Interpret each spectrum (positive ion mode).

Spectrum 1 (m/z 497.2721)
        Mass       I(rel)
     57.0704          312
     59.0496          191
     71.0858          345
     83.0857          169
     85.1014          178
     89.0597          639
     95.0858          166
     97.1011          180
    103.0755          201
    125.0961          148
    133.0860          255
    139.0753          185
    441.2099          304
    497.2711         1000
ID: Likely formula C24H42O9 ([M+Na]+, ion C24H42NaO9+). A better scan would help confirm this. (p = 0.86). Observed at 476 s.
Peaks:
- 497.2711 C24H42NaO9+ precursor
- 441.2099 C20H34NaO9+ loss of C4H8
- 139.0753 C8H11O2+
- 133.0860 C6H13O3+
- 125.0961 C8H13O+
- 103.0755 C5H11O2+
- 97.1011 C7H13+
- 95.0858 C7H11+
- 89.0597 C4H9O2+
- 85.1014 C6H13+
- 83.0857 C6H11+
- 71.0858 C5H11+
- 59.0496 C3H7O+
- 57.0704 C4H9+

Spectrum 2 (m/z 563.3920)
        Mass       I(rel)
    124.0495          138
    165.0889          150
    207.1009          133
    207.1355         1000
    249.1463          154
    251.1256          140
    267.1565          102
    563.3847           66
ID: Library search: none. Tentative formulas, best first: C31H56NaO7+ 0.34. Observed at 502 s.

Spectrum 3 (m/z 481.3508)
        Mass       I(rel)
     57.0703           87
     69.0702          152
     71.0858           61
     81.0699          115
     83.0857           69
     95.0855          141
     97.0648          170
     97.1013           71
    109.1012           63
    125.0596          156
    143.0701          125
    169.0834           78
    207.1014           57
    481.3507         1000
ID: Best ion formula, uncertain: C28H49O6+. A better scan would help confirm this. (p = 0.52). Observed at 498 s.
Peaks:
- 481.3507 C28H49O6+ precursor
- 207.1014 C12H15O3+
- 143.0701 C7H11O3+
- 125.0596 C7H9O2+
- 109.1012 C8H13+
- 97.1013 C7H13+
- 97.0648 C6H9O+
- 95.0855 C7H11+
- 83.0857 C6H11+
- 81.0699 C6H9+
- 71.0858 C5H11+
- 69.0702 C5H9+
- 57.0703 C4H9+

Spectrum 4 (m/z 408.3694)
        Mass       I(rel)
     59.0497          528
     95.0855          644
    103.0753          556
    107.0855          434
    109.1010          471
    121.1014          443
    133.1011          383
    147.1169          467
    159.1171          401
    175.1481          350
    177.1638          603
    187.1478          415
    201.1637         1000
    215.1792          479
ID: [M+NH4]+ of C22H46O5; a weak lead is 1-[2-[2-[2-(2-methoxyethoxy)ethoxy]ethoxy]ethoxy]tridecane, CCCCCCCCCCCCCOCCOCCOCCOCCOC or something close to it. A better scan would help confirm this. (p = 0.51). Observed at 488 s.
Ranked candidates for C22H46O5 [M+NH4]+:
- 1-[2-[2-[2-(2-methoxyethoxy)ethoxy]ethoxy]ethoxy]tridecane, CCCCCCCCCCCCCOCCOCCOCCOCCOC, p=51%
- 2-[2-[2-(2-tetradecoxyethoxy)ethoxy]ethoxy]ethanol, CCCCCCCCCCCCCCOCCOCCOCCOCCO, p=4%
- something else, p=45%
Peaks:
- 215.1792 C16H23+
- 201.1637 C15H21+
- 187.1478 C14H19+
- 177.1638 C13H21+
- 175.1481 C13H19+
- 159.1171 C12H15+
- 147.1169 C11H15+
- 133.1011 C10H13+
- 109.1010 C8H13+
- 107.0855 C8H11+
- 103.0753 C5H11O2+
- 95.0855 C7H11+
- 59.0497 C3H7O+

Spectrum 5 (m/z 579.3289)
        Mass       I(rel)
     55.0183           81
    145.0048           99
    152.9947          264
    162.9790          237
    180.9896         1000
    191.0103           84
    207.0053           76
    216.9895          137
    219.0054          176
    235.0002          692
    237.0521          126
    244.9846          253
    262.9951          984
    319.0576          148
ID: Best ion formula, uncertain: C28H52O10P+. (p = 0.67). Observed at 483 s.
Peaks:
- 262.9951 C8H8O8P+
- 244.9846 C8H6O7P+
- 237.0521 C8H14O6P+
- 235.0002 C7H8O7P+
- 219.0054 C7H8O6P+
- 216.9895 C7H6O6P+
- 207.0053 C6H8O6P+
- 191.0103 C6H8O5P+
- 180.9896 C4H6O6P+
- 162.9790 C4H4O5P+
- 152.9947 C3H6O5P+
- 145.0048 C5H6O3P+
- 55.0183 C3H3O+

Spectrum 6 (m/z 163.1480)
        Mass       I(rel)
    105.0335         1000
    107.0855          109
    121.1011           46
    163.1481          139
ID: Ion formula C12H19+; adduct and structure open. Much of the strong signal is not assigned to this ion. Observed at 489 s.

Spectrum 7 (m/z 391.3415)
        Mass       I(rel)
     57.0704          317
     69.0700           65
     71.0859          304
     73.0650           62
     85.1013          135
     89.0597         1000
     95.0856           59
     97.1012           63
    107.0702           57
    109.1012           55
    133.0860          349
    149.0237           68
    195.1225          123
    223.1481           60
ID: [M+H]+ of C22H46O5; a weak lead is 2-[2-[2-(2-tetradecoxyethoxy)ethoxy]ethoxy]ethanol, CCCCCCCCCCCCCCOCCOCCOCCOCCO or something close to it. Class: Organooxygen compounds. (p = 0.64). Observed at 480 s.
Ranked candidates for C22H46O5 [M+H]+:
- 2-[2-[2-(2-tetradecoxyethoxy)ethoxy]ethoxy]ethanol, CCCCCCCCCCCCCCOCCOCCOCCOCCO, p=64%
- something else, p=36%
Peaks:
- 195.1225 C8H19O5+
- 109.1012 C8H13+
- 107.0702 C4H11O3+
- 97.1012 C7H13+
- 95.0856 C7H11+
- 85.1013 C6H13+
- 73.0650 C4H9O+
- 71.0859 C5H11+
- 69.0700 C5H9+
- 57.0704 C4H9+

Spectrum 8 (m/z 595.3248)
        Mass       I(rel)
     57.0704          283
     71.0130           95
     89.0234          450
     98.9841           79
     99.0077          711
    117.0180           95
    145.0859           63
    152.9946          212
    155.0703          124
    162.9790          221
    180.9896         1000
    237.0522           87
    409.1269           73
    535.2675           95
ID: Best ion formula, uncertain: C28H52O11P+. (p = 0.65). Observed at 491 s.
Peaks:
- 535.2675 C25H44O10P+ loss of C3H8O
- 409.1269 C16H26O10P+
- 237.0522 C8H14O6P+
- 180.9896 C4H6O6P+
- 162.9790 C4H4O5P+
- 155.0703 C8H11O3+
- 152.9946 C3H6O5P+
- 145.0859 C7H13O3+
- 117.0180 C4H5O4+
- 99.0077 C4H3O3+
- 98.9841 H4O4P+
- 89.0234 C3H5O3+
- 71.0130 C3H3O2+
- 57.0704 C4H9+

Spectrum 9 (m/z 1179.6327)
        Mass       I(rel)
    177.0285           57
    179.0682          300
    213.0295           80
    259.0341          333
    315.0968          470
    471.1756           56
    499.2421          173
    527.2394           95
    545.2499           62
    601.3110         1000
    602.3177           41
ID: Likely formula C28H51O10P ([2M+Na]+, ion C56H102NaO20P2+). This ion alone may not settle the call. (p = 0.79). Observed at 485 s.
Peaks:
- 315.0968 C12H21NaO6P+
- 259.0341 C8H13NaO6P+
- 213.0295 C7H11NaO4P+
- 179.0682 C8H12NaO3+
- 177.0285 C4H11NaO4P+

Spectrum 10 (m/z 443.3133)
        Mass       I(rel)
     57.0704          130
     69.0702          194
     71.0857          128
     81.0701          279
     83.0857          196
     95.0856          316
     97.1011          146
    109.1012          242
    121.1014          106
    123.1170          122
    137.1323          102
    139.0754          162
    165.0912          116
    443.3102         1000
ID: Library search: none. Tentative formulas, best first: C26H44NaO4+ 0.34. Small ions: 165.0912 C10H13O2+, 139.0754 C8H11O2+, 137.1323 C10H17+, 123.1170 C9H15+, 109.1012 C8H13+, 97.1011 C7H13+, 95.0856 C7H11+, 83.0857 C6H11+, 81.0701 C6H9+, 71.0857 C5H11+, 69.0702 C5H9+, 57.0704 C4H9+. Observed at 489 s.

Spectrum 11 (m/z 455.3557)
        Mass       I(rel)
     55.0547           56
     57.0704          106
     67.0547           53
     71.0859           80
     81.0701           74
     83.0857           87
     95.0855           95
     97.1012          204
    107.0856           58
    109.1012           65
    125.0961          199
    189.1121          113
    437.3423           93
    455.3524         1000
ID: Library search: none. Formula: undetermined. Small ions: 125.0961 C8H13O+, 109.1012 C8H13+, 107.0856 C8H11+, 97.1012 C7H13+, 95.0855 C7H11+, 83.0857 C6H11+, 81.0701 C6H9+, 71.0859 C5H11+, 67.0547 C5H7+, 57.0704 C4H9+, 55.0547 C4H7+. Observed at 473 s.

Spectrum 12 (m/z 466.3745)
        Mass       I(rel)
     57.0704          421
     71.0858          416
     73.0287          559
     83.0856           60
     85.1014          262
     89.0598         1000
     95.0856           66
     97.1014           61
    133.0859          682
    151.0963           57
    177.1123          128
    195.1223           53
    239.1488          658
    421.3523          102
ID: Likely formula C24H48O7 ([M+NH4]+, ion C24H52NO7+). Class: Carboxylic acids and derivatives. A better scan would help confirm this. (p = 0.83). Observed at 474 s.
Ranked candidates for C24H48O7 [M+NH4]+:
- CCCCCCCCCCCCCC(=O)OCCOCCOCCOCCOCCO, p=6%
- CCCCCCCCCCCCCOCCOCCOCCOCCOCCOC=O (in silico), p=5%
- CCCCCCCCCCCCOCCOCCOCCOCCOCCOC(C)=O, p=3%
- something else, p=86%
Peaks:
- 421.3523 C23H49O6+ loss of CH3NO
- 239.1488 C10H23O6+
- 195.1223 C8H19O5+
- 151.0963 C6H15O4+
- 97.1014 C7H13+
- 95.0856 C7H11+
- 85.1014 C6H13+
- 83.0856 C6H11+
- 73.0287 C3H5O2+
- 71.0858 C5H11+
- 57.0704 C4H9+

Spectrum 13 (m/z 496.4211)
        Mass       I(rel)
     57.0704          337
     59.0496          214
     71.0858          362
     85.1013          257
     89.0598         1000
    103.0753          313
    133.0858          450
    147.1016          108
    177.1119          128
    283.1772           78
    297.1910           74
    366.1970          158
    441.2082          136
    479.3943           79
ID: [M+NH4]+ of C26H54O7; a weak lead is 3,6,9,12,15,18-Hexaoxadotriacontan-1-ol, CCCCCCCCCCCCCCOCCOCCOCCOCCOCCOCCO or something close to it. Class: Organooxygen compounds. (p = 0.55). Observed at 475 s.
Ranked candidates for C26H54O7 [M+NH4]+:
- 3,6,9,12,15,18-Hexaoxadotriacontan-1-ol, CCCCCCCCCCCCCCOCCOCCOCCOCCOCCOCCO, p=55%
- something else, p=45%
Peaks:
- 479.3943 C26H55O7+ loss of NH3
- 297.1910 C13H29O7+
- 147.1016 C7H15O3+
- 103.0753 C5H11O2+
- 85.1013 C6H13+
- 71.0858 C5H11+
- 59.0496 C3H7O+
- 57.0704 C4H9+

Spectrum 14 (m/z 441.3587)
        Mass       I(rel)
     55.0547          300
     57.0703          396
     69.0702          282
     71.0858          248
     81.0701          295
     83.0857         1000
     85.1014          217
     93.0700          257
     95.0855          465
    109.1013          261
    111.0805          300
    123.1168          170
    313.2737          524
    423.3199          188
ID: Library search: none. Tentative formulas, best first: C26H49O5+ 0.49. Small ions: 123.1168 C9H15+, 111.0805 C7H11O+, 109.1013 C8H13+, 95.0855 C7H11+, 93.0700 C7H9+, 85.1014 C6H13+, 83.0857 C6H11+, 81.0701 C6H9+, 71.0858 C5H11+, 69.0702 C5H9+, 57.0703 C4H9+, 55.0547 C4H7+. Observed at 503 s.

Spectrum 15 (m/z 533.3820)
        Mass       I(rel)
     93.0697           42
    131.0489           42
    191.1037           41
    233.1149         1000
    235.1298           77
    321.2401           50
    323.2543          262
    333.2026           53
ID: Best ion formula, uncertain: C30H54NaO6+. (p = 0.53). Observed at 477 s.
Peaks:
- 333.2026 C18H30NaO4+
- 321.2401 C18H34NaO3+
- 235.1298 C12H20NaO3+
- 233.1149 C12H18NaO3+
- 191.1037 C10H16NaO2+
- 131.0489 C9H7O+
- 93.0697 C7H9+

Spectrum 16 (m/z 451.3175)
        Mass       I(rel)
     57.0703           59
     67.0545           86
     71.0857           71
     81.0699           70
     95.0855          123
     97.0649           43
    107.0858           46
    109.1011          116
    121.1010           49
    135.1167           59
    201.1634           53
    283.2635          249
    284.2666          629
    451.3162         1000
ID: Likely formula C28H44O3 ([M+Na]+, ion C28H44NaO3+). This ion alone may not settle the call. (p = 0.71). Observed at 498 s.
Peaks:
- 451.3162 C28H44NaO3+ precursor
- 283.2635 C18H35O2+
- 201.1634 C15H21+
- 135.1167 C10H15+
- 109.1011 C8H13+
- 107.0858 C8H11+
- 97.0649 C6H9O+
- 95.0855 C7H11+
- 81.0699 C6H9+
- 71.0857 C5H11+
- 67.0545 C5H7+
- 57.0703 C4H9+

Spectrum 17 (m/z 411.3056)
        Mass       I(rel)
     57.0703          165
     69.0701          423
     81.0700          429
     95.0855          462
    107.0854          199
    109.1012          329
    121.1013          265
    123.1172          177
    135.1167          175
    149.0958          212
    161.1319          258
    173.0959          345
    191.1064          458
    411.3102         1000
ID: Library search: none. Formula: undetermined. Small ions: 161.1319 C12H17+, 149.0958 C10H13O+, 135.1167 C10H15+, 123.1172 C9H15+, 109.1012 C8H13+, 107.0854 C8H11+, 95.0855 C7H11+, 81.0700 C6H9+, 69.0701 C5H9+, 57.0703 C4H9+. Observed at 502 s.

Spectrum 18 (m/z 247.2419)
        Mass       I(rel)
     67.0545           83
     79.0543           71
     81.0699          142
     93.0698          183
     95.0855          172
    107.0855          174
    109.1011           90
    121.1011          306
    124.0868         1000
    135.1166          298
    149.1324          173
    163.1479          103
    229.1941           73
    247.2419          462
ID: Ion formula C18H31+; adduct and structure open. (p = 1.00). Observed at 499 s.
Ranked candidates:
- octadeca-7,9,12-trien-6-ol, CCCCCC=CCC=CC=CC(O)CCCCC as [M+H-H2O]+, p=16%
- octadeca-9,12,15-trien-8-ol, CCC=CCC=CCC=CC(O)CCCCCCC as [M+H-H2O]+, p=8%
- octadeca-3,6,9,12-tetraene, CCC=CCC=CCC=CCC=CCCCCC as [M+H]+, p=6%
- something else, p=70%
Peaks:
- 247.2419 C18H31+ precursor
- 163.1479 C12H19+ loss of C6H12
- 149.1324 C11H17+ loss of C7H14
- 135.1166 C10H15+
- 109.1011 C8H13+
- 107.0855 C8H11+
- 95.0855 C7H11+
- 93.0698 C7H9+
- 81.0699 C6H9+
- 79.0543 C6H7+
- 67.0545 C5H7+

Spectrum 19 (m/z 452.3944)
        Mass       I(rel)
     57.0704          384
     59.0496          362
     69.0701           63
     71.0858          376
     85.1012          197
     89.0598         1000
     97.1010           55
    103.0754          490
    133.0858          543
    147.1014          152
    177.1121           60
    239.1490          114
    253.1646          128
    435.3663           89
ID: [M+NH4]+ of C24H50O6; a weak lead is CCCCCCCCCCCCCCOCCOCCOCCOCCOCCO or something close to it. Class: Organooxygen compounds. (p = 0.52). Observed at 478 s.
Ranked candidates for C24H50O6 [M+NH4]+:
- CCCCCCCCCCCCCCOCCOCCOCCOCCOCCO, p=52%
- something else, p=48%
Peaks:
- 253.1646 C11H25O6+
- 239.1490 C10H23O6+
- 147.1014 C7H15O3+
- 103.0754 C5H11O2+
- 97.1010 C7H13+
- 85.1012 C6H13+
- 71.0858 C5H11+
- 69.0701 C5H9+
- 59.0496 C3H7O+
- 57.0704 C4H9+

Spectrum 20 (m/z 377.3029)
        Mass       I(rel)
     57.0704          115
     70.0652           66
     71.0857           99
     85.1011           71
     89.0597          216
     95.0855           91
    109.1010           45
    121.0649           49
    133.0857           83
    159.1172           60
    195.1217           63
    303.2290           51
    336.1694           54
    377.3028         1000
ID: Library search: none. Formula: undetermined. Small ions: 159.1172 C12H15+, 133.0857 C6H13O3+, 121.0649 C8H9O+, 109.1010 C8H13+, 95.0855 C7H11+, 89.0597 C4H9O2+, 85.1011 C6H13+, 71.0857 C5H11+, 70.0652 C4H8N+, 57.0704 C4H9+. Often a marker: 133.0857 (polyethylene glycol unit), 89.0597 (polyethylene glycol unit), 70.0652 (proline immonium); isomers are possible. Observed at 478 s.

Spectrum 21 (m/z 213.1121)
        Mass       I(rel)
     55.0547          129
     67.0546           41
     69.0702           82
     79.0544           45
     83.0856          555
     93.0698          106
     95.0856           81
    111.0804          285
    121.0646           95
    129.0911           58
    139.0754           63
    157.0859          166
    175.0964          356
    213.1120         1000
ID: Likely formula C11H16O4 ([M+H]+, ion C11H17O4+). (p = 0.75). Observed at 500 s.
Ranked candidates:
- 8-oxo-8-prop-2-ynoxyoctanoic acid, C#CCOC(=O)CCCCCCC(=O)O as [M+H]+, p=15%
- 8-(oxiran-2-ylmethoxy)-8-oxooctanoic acid, O=C(O)CCCCCCC(=O)OCC1CO1 as [M+H-H2O]+, p=7%
- something else, p=78%
Peaks:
- 213.1120 C11H17O4+ precursor
- 175.0964 C8H15O4+ loss of C3H2
- 157.0859 C8H13O3+ loss of C3H4O
- 139.0754 C8H11O2+ loss of C3H6O2
- 129.0911 C7H13O2+ loss of C4H4O2
- 121.0646 C8H9O+ loss of C3H8O3
- 111.0804 C7H11O+
- 95.0856 C7H11+
- 93.0698 C7H9+
- 83.0856 C6H11+
- 79.0544 C6H7+
- 69.0702 C5H9+
- 67.0546 C5H7+
- 55.0547 C4H7+

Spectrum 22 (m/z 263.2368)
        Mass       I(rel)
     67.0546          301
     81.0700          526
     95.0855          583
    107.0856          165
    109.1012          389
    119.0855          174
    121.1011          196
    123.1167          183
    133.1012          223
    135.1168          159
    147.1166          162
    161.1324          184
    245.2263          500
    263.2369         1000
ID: Ion formula C18H31O+; adduct and structure open. Class: Fatty Acyls. (p = 1.00). Observed at 480 s.
Peaks:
- 263.2369 C18H31O+ precursor
- 245.2263 C18H29+ loss of H2O
- 161.1324 C12H17+
- 147.1166 C11H15+
- 135.1168 C10H15+
- 133.1012 C10H13+
- 123.1167 C9H15+
- 119.0855 C9H11+
- 109.1012 C8H13+
- 107.0856 C8H11+
- 95.0855 C7H11+
- 81.0700 C6H9+
- 67.0546 C5H7+

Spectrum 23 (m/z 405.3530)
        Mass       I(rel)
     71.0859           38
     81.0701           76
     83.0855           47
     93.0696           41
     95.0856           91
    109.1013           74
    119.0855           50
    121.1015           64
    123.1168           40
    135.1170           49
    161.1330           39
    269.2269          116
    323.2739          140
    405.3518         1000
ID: Ion formula C30H45+; adduct and structure open. A better scan would help confirm this. (p = 0.92). Observed at 496 s.
Peaks:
- 405.3518 C30H45+ precursor
- 323.2739 C24H35+ loss of C6H10
- 269.2269 C20H29+
- 161.1330 C12H17+
- 135.1170 C10H15+
- 123.1168 C9H15+
- 119.0855 C9H11+
- 109.1013 C8H13+
- 95.0856 C7H11+
- 93.0696 C7H9+
- 83.0855 C6H11+
- 81.0701 C6H9+
- 71.0859 C5H11+

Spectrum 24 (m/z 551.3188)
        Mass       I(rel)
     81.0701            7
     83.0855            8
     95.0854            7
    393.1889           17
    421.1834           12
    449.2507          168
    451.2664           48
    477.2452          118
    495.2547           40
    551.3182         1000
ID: Likely formula C28H48O9 ([M+Na]+, ion C28H48NaO9+). This ion alone may not settle the call. (p = 0.82). Observed at 496 s.
Peaks:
- 551.3182 C28H48NaO9+ precursor
- 495.2547 C24H40NaO9+ loss of C4H8
- 477.2452 C24H38NaO8+ loss of C4H10O
- 451.2664 C23H40NaO7+
- 449.2507 C23H38NaO7+
- 421.1834 C20H30NaO8+
- 393.1889 C19H30NaO7+
- 95.0854 C7H11+
- 83.0855 C6H11+
- 81.0701 C6H9+

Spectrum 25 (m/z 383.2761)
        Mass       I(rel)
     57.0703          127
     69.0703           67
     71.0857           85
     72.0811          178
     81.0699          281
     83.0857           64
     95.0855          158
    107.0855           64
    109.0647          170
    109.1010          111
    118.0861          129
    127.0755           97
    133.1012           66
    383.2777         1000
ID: Best ion formula, uncertain: C20H40NaO5+. This ion alone may not settle the call. (p = 0.54). Observed at 489 s.
Peaks:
- 383.2777 C20H40NaO5+ precursor
- 133.1012 C10H13+
- 127.0755 C7H11O2+
- 109.1010 C8H13+
- 109.0647 C7H9O+
- 107.0855 C8H11+
- 95.0855 C7H11+
- 83.0857 C6H11+
- 81.0699 C6H9+
- 71.0857 C5H11+
- 69.0703 C5H9+
- 57.0703 C4H9+

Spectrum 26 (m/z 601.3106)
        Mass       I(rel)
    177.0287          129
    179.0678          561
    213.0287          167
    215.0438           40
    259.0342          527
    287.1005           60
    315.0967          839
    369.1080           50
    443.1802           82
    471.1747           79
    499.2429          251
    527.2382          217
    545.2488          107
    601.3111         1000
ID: Likely formula C28H51O10P ([M+Na]+, ion C28H51NaO10P+). (p = 0.82). Observed at 483 s.
Peaks:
- 601.3111 C28H51NaO10P+ precursor
- 545.2488 C24H43NaO10P+ loss of C4H8
- 527.2382 C24H41NaO9P+ loss of C4H10O
- 499.2429 C23H41NaO8P+
- 471.1747 C20H33NaO9P+
- 443.1802 C19H33NaO8P+
- 369.1080 C15H23NaO7P+
- 315.0967 C12H21NaO6P+
- 259.0342 C8H13NaO6P+
- 215.0438 C7H13NaO4P+
- 213.0287 C7H11NaO4P+
- 179.0678 C8H12NaO3+
- 177.0287 C4H11NaO4P+

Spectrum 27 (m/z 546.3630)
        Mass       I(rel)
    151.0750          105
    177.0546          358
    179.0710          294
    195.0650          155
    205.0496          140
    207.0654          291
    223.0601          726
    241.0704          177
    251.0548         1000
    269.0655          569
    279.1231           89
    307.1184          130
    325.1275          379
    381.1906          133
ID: Likely formula C28H48O9 ([M+NH4]+, ion C28H52NO9+). (p = 0.86). Observed at 497 s.
Peaks:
- 279.1231 C15H19O5+
- 269.0655 C12H13O7+
- 251.0548 C12H11O6+
- 241.0704 C11H13O6+
- 223.0601 C11H11O5+
- 207.0654 C11H11O4+
- 205.0496 C11H9O4+
- 195.0650 C10H11O4+
- 179.0710 C10H11O3+
- 177.0546 C10H9O3+
- 151.0750 C9H11O2+

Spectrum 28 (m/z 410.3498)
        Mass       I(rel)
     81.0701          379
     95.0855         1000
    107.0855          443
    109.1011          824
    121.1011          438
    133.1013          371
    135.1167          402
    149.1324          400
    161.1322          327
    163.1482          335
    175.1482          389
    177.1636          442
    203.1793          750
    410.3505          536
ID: Ion formula C29H45O+; adduct and structure open. The selected precursor is its M+1 isotope peak. (p = 0.95). Observed at 484 s.

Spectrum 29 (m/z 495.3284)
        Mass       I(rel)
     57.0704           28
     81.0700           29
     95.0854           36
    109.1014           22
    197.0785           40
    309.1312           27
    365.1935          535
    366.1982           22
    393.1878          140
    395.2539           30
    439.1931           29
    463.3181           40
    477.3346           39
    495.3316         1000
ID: Best ion formula, uncertain: C26H48NaO7+. This ion alone may not settle the call. (p = 0.50). Observed at 476 s.
Peaks:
- 495.3316 C26H48NaO7+ precursor
- 365.1935 C18H30NaO6+
- 309.1312 C14H22NaO6+
- 197.0785 C8H14NaO4+
- 109.1014 C8H13+
- 95.0854 C7H11+
- 81.0700 C6H9+
- 57.0704 C4H9+

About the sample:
Source given for the study: environmental samples
Instrument: Q Exactive
Preparation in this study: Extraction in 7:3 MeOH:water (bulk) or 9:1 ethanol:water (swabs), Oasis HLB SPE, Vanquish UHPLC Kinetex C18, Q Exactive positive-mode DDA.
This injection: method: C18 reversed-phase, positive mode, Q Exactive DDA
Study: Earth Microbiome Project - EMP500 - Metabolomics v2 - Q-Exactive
